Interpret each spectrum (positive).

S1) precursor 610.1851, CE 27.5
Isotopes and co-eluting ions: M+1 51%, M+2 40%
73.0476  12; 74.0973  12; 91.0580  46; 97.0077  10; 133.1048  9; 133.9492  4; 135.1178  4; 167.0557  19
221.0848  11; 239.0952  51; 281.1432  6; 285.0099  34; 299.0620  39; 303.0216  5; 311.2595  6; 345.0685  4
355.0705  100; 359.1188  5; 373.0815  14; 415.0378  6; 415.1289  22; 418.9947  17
Likely siloxane background ion. RT 12.3 min.

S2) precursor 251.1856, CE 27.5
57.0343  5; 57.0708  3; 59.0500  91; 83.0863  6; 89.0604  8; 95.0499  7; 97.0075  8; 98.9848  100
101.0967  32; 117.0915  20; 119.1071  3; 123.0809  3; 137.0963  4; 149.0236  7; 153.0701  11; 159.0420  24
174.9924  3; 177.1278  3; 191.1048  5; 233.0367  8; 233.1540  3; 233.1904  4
C12H27O5+; most likely C12H26O5 as [M+H]+. No structure assigned. The spectrum may be mixed. RT 12.3 min.
Candidates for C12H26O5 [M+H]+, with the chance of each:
- 31% Tetrapropylene glycol, CC(O)COC(C)COC(C)COC(C)CO
- 6% 1-[2-[2-(2-hydroxypropoxy)propoxy]propoxy]propan-2-ol, CC(O)COCC(C)OCC(C)OCC(C)O
- 5% 3-[3-[3-(3-hydroxypropoxy)propoxy]propoxy]propan-1-ol, OCCCOCCCOCCCOCCCO
- 3% CC(O)COC(C)COCC(C)OCC(C)O
- 55% not listed
Peak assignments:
- 57.0343 = C3H5O+
- 59.0500 = C3H7O+
- 83.0863 = C6H11+
- 89.0604 = C4H9O2+
- 95.0499 = C6H7O+
- 101.0967 = C6H13O+
- 117.0915 = C6H13O2+
- 137.0963 = C9H13O+

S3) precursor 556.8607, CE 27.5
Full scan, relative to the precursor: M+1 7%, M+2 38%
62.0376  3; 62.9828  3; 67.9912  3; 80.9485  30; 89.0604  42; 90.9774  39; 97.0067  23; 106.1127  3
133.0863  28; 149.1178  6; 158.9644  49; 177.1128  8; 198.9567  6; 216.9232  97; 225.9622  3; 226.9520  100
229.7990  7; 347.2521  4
Likely inorganic or metal-containing ion. RT 12.3 min.

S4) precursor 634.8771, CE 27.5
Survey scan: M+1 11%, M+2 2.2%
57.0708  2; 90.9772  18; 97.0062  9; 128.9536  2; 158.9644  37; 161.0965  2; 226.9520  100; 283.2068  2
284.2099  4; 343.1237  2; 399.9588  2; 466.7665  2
Likely inorganic or metal-containing ion. RT 12.3 min.

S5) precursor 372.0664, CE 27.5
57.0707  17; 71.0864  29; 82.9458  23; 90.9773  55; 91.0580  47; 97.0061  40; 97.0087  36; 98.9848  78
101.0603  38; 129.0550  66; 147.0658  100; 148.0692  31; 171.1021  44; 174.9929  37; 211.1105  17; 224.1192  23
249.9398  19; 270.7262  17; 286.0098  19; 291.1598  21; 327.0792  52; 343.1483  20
By mass alone: 171.1021 C9H15O3+, 147.0658 C6H11O4+, 129.0550 C6H9O3+, 101.0603 C5H9O2+. Ranked ion formulas (unconfirmed): C15H19NO6PS+ 0.10. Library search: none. The spectrum may be mixed. RT 12.3 min.

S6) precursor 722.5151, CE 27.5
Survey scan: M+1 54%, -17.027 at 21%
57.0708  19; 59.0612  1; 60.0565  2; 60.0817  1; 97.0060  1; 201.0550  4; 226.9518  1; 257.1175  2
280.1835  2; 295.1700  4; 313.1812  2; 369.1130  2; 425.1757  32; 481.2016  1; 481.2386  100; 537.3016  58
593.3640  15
Ranked ion formulas (unconfirmed): C48H68NO4+ 0.74. Under C48H68NO4+: fragments: 593.3640 C40H49O4+, 537.3016 C36H41O4+, 481.2386 C32H33O4+, 425.1757 C28H25O4+, 57.0708 C4H9+. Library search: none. RT 12.3 min.

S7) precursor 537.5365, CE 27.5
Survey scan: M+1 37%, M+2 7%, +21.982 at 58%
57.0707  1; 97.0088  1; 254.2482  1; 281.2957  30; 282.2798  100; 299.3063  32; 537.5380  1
Likely N-[2-(hexadecanoylamino)ethyl]hexadecanamide, CCCCCCCCCCCCCCCC(=O)NCCNC(=O)CCCCCCCCCCCCCCC or a close isomer (C34H68N2O2, [M+H]+). RT 12.3 min.
Candidates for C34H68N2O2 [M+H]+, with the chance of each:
- 73% N-[2-(hexadecanoylamino)ethyl]hexadecanamide, CCCCCCCCCCCCCCCC(=O)NCCNC(=O)CCCCCCCCCCCCCCC
- 4% 2-hexyl-N-[2-(2-hexyldecanoylamino)ethyl]decanamide, CCCCCCCCC(CCCCCC)C(=O)NCCNC(=O)C(CCCCCC)CCCCCCCC
- 23% not listed
Peak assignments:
- 281.2957 = C18H37N2+
- 282.2798 = C18H36NO+
- 299.3063 = C18H39N2O+
- 537.5380 = precursor

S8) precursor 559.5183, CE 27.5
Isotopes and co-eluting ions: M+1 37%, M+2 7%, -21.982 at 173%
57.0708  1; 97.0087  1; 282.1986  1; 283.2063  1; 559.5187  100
Composition C34H68N2NaO2+; not identified further. Another ion of the same compound would help confirm this. RT 12.3 min.

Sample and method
Source: Homo sapiens
Mass spectrometer: Thermo Q Exactive Orbitrap
Sample metadata: method: hexane phase; reversed phase C18; positive mode; extract: hexane phase; time: day 0; strain: TERT-hWA; material: Adipocyte spheroids; treatment: adipogenic differentiation cocktail
Dataset: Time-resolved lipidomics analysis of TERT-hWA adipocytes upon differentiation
